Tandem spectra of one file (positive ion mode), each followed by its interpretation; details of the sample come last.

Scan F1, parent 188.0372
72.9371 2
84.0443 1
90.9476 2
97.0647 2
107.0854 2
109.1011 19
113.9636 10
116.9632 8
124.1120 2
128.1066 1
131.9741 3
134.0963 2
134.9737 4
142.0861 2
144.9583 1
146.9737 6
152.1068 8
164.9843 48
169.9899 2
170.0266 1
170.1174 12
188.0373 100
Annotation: Unassigned. Retention time: 137 s.

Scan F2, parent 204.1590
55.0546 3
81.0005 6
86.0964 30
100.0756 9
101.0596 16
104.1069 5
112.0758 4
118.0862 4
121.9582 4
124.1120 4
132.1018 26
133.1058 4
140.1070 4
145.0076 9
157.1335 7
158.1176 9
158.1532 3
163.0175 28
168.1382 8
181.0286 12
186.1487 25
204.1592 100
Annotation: Ion C10H22NO3+, likely [M+H]+ of C10H21NO3; structure open. Estimated probability 0.89. Retention time: 138 s.
Fragment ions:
- 55.0546 C4H7+
- 86.0964 C5H12N+
- 100.0756 C5H10NO+
- 101.0596 C5H9O2+
- 104.1069 C5H14NO+
- 112.0758 C6H10NO+ loss of C4H12O2
- 118.0862 C5H12NO2+ loss of C5H10O
- 124.1120 C8H14N+ loss of C2H8O3
- 132.1018 C6H14NO2+ loss of C4H8O
- 140.1070 C8H14NO+ loss of C2H8O2
- 158.1176 C8H16NO2+ loss of C2H6O
- 158.1532 C9H20NO+ loss of CH2O2
- 168.1382 C10H18NO+ loss of 2 H2O
- 186.1487 C10H20NO2+ loss of H2O
- 204.1592 C10H22NO3+ (precursor)

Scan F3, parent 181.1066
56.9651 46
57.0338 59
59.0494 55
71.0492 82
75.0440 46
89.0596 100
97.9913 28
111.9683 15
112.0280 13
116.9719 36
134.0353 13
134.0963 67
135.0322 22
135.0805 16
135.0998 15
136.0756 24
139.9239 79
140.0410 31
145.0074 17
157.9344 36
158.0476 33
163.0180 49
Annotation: The ion is C7H17O5+. This scan alone may not settle the call. Much of the strong signal is not assigned to this ion. Retention time: 138 s.

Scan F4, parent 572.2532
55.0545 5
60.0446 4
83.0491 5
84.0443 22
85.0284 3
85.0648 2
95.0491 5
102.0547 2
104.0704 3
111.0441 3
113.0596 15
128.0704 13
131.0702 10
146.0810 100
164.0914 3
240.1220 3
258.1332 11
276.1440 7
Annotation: Ion formula probably C23H42NO15+. Likely class: Organooxygen compounds. Estimated probability 0.70. Retention time: 138 s.
Fragment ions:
- 55.0545 C4H7+
- 60.0446 C2H6NO+
- 83.0491 C5H7O+
- 84.0443 C4H6NO+
- 95.0491 C6H7O+
- 113.0596 C6H9O2+
- 128.0704 C6H10NO2+
- 131.0702 C6H11O3+
- 146.0810 C6H12NO3+
- 258.1332 C12H20NO5+
- 276.1440 C12H22NO6+

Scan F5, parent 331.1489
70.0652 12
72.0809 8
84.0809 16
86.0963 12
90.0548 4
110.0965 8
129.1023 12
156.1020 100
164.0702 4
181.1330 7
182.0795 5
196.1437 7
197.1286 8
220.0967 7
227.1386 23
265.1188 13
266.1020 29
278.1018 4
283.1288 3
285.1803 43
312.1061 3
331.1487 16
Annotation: Ion formula probably C14H23N2O7+. Estimated probability 0.51. Retention time: 138 s.
Fragment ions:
- 70.0652 C4H8N+
- 72.0809 C4H10N+
- 84.0809 C5H10N+
- 86.0963 C5H12N+
- 110.0965 C7H12N+
- 129.1023 C6H13N2O+
- 156.1020 C8H14NO2+
- 181.1330 C10H17N2O+
- 197.1286 C10H17N2O2+
- 220.0967 C12H14NO3+
- 227.1386 C11H19N2O3+
- 265.1188 C13H17N2O4+ loss of CH6O3
- 266.1020 C13H16NO5+ loss of CH7NO2
- 278.1018 C14H16NO5+ loss of 2 H2O + NH3
- 331.1487 C14H23N2O7+ (precursor)

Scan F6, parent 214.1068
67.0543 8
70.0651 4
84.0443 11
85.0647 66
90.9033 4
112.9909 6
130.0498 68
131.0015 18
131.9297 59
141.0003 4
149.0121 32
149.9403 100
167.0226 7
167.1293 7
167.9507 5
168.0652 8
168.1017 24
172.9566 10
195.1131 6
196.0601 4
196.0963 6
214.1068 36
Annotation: The ion is C10H16NO4+. May be an in-source fragment. Much of the strong signal is not assigned to this ion. Retention time: 139 s.

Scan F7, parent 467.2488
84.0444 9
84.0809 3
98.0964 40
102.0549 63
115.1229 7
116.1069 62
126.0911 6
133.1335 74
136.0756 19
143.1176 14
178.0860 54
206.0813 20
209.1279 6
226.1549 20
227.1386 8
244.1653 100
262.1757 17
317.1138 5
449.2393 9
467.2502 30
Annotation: Small ions: 143.1176 C7H15N2O+, 136.0756 C8H10NO+, 133.1335 C6H17N2O+, 126.0911 C7H12NO+, 116.1069 C6H14NO+, 115.1229 C6H15N2+, 102.0549 C4H8NO2+, 98.0964 C6H12N+, 84.0444 C4H6NO+. Formula candidates: C22H35N4O7+ 0.44. Retention time: 140 s.

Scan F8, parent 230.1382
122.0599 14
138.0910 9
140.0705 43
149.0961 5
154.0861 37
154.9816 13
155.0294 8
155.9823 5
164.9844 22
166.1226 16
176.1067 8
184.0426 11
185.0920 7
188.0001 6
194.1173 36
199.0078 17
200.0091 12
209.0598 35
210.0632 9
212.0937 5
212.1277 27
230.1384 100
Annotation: Ion formula probably C11H20NO4+. This scan alone may not settle the call. Estimated probability 0.59. Retention time: 140 s.
Possible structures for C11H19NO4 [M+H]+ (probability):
- 1-(5-carboxypentyl)pyrrolidine-2-carboxylic acid, O=C(O)CCCCCN1CCCC1C(=O)O 13%
- CC(C)CC(C(=O)O)N1CCCC1C(=O)O 7%
- O=C(O)CCCC(NC1CCCC1)C(=O)O 3%
- not listed 77%
Fragment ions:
- 122.0599 C7H8NO+
- 138.0910 C8H12NO+ loss of C3H8O3
- 140.0705 C7H10NO2+ loss of C4H10O2
- 149.0961 C10H13O+ loss of CH7NO3
- 154.0861 C8H12NO2+ loss of C3H8O2
- 166.1226 C10H16NO+ loss of CH2O2 + H2O
- 176.1067 C11H14NO+ loss of 3 H2O
- 194.1173 C11H16NO2+ loss of 2 H2O
- 212.1277 C11H18NO3+ loss of H2O
- 230.1384 C11H20NO4+ (precursor)

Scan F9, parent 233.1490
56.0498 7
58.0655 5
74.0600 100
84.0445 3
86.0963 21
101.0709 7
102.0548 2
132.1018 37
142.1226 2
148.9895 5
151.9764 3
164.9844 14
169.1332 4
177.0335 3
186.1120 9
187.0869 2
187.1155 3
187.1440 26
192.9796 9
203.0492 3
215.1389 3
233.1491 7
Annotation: Ion C10H21N2O4+, likely [M+H]+ of C10H20N2O4; structure open. Likely class: Carboxylic acids and derivatives. Estimated probability 0.96. Retention time: 140 s.
Possible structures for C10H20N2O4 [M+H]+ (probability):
- Threonylleucine, CC(C)CC(NC(=O)C(N)C(C)O)C(=O)O 30%
- Thr-Ile, CCC(C)C(NC(=O)C(N)C(C)O)C(=O)O 10%
- not listed 60%
Fragment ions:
- 56.0498 C3H6N+
- 58.0655 C3H8N+
- 74.0600 C3H8NO+
- 86.0963 C5H12N+
- 101.0709 C4H9N2O+
- 132.1018 C6H14NO2+
- 186.1120 C9H16NO3+ loss of CH5NO
- 187.1440 C9H19N2O2+ loss of CH2O2
- 233.1491 C10H21N2O4+ (precursor)

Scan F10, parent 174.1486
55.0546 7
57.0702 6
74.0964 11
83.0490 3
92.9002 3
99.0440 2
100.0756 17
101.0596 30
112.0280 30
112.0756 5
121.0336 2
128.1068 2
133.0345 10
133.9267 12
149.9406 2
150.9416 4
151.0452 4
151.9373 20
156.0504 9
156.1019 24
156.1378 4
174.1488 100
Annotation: Ion formula probably C9H20NO2+. This spectrum alone may not be enough to confirm it. Retention time: 140 s.

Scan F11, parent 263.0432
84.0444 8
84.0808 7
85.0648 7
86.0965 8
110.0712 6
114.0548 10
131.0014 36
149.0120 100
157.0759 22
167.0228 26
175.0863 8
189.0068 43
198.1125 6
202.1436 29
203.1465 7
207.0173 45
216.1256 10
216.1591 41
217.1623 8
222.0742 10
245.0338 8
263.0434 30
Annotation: Likely metal adduct ion. Estimated probability 0.53. Retention time: 141 s.

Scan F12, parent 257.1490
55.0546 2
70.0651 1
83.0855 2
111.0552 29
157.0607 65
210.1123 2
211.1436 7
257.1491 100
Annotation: Ion formula probably C12H21N2O4+. Estimated probability 0.79. Retention time: 141 s.
Fragment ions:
- 111.0552 C5H7N2O+
- 157.0607 C6H9N2O3+
- 211.1436 C11H19N2O2+ loss of CH2O2
- 257.1491 C12H21N2O4+ (precursor)

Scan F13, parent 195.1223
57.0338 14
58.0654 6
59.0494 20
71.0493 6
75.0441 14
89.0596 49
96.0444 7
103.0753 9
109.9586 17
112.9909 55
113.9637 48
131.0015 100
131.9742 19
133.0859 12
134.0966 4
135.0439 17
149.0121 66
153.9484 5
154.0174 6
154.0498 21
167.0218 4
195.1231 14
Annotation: Ion formula probably C8H19O5+. Much of the strong signal is not assigned to this ion. Retention time: 141 s.

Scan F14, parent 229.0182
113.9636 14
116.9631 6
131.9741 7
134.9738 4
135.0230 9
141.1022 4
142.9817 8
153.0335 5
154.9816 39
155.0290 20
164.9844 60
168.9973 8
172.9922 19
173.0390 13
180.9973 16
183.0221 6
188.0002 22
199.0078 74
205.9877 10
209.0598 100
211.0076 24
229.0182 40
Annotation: Reads as iron adduct ion (FeC5H17O4S+). This scan alone may not settle the call. Estimated probability 0.87. Retention time: 141 s.

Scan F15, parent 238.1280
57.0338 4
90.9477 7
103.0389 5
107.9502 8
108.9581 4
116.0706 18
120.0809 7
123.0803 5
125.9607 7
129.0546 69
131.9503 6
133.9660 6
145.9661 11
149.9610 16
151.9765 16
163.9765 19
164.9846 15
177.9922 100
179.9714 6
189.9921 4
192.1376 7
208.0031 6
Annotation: Small ions: 120.0809 C8H10N+, 116.0706 C5H10NO2+. Retention time: 143 s.

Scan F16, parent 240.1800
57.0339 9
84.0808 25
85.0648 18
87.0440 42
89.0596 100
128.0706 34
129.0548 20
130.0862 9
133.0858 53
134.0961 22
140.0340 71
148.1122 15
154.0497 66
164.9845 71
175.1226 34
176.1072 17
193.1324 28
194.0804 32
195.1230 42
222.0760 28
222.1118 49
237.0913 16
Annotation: The ion is C10H26NO5+. This scan alone may not settle the call. Much of the strong signal is not assigned to this ion. Retention time: 143 s.

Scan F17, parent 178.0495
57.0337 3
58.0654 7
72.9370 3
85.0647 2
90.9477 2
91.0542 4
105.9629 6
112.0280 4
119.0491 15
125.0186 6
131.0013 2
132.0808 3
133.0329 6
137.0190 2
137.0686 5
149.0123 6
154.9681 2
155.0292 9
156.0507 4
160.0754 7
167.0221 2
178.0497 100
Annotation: Ion formula probably C9H8NO3+. May be an in-source fragment. Retention time: 144 s.

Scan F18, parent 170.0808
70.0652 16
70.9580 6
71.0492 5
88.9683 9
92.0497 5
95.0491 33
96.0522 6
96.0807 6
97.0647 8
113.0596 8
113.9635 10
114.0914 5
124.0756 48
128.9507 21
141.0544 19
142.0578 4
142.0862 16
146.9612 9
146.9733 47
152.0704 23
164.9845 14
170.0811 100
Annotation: Ion formula probably C8H12NO3+. This scan alone may not settle the call. Estimated probability 0.89. Retention time: 145 s.
Fragment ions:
- 70.0652 C4H8N+
- 71.0492 C4H7O+ loss of C4H5NO2
- 92.0497 C6H6N+ loss of C2H6O3
- 95.0491 C6H7O+ loss of C2H5NO2
- 96.0807 C6H10N+ loss of C2H2O3
- 97.0647 C6H9O+ loss of C2H3NO2
- 113.0596 C6H9O2+ loss of C2H3NO
- 114.0914 C6H12NO+ loss of C2O2
- 124.0756 C7H10NO+ loss of CH2O2
- 141.0544 C7H9O3+ loss of CH3N
- 142.0862 C7H12NO2+ loss of CO
- 152.0704 C8H10NO2+ loss of H2O
- 170.0811 C8H12NO3+ (precursor)

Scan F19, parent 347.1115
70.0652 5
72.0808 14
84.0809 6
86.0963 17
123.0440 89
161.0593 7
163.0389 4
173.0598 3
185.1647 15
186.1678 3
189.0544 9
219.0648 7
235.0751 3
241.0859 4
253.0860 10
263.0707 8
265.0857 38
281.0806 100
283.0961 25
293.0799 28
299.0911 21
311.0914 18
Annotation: Losses from the precursor: 2 H2O to 311.0914, 3 H2O to 293.0799, CH2O2 + H2O to 283.0961. Small ions: 123.0440 C7H7O2+, 86.0963 C5H12N+, 84.0809 C5H10N+, 72.0808 C4H10N+. Retention time: 145 s.

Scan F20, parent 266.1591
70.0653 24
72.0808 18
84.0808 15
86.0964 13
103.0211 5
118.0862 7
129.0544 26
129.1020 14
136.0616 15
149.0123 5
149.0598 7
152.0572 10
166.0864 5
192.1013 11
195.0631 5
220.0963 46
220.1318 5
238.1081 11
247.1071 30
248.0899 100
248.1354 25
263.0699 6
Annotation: Ion formula probably C11H24NO6+. Another ion of the same compound would help confirm this. Retention time: 146 s.

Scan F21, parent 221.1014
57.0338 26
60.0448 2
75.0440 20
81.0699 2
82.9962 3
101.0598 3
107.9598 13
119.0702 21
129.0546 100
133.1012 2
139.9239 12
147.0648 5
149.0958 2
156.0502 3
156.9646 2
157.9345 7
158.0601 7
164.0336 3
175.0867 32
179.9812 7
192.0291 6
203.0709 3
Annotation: Ion C9H17O6+, likely [M+H]+ of C9H16O6; structure open. Estimated probability 0.85. Retention time: 147 s.
Fragment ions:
- 57.0338 C3H5O+
- 75.0440 C3H7O2+
- 119.0702 C5H11O3+
- 129.0546 C6H9O3+ loss of C3H8O3
- 147.0648 C6H11O4+ loss of C3H6O2

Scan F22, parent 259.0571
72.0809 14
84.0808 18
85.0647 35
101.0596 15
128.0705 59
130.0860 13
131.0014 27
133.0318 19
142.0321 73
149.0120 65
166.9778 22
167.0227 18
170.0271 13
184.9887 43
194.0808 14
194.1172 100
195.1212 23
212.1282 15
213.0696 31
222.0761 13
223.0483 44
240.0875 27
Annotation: Small ions: 130.0860 C6H12NO2+, 128.0705 C6H10NO2+, 101.0596 C5H9O2+, 85.0647 C5H9O+, 84.0808 C5H10N+. Retention time: 147 s.

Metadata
Species: Gorilla gorilla
Acquired on: Q Exactive
Preparation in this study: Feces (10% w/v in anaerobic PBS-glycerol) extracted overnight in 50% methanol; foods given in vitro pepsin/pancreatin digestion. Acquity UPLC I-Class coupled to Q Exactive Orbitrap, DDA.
Method: LC-MS/MS, Q Exactive, DDA
Material: feces
Extract: 50% methanol
Project: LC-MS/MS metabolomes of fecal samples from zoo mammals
Keywords: Feces
Repository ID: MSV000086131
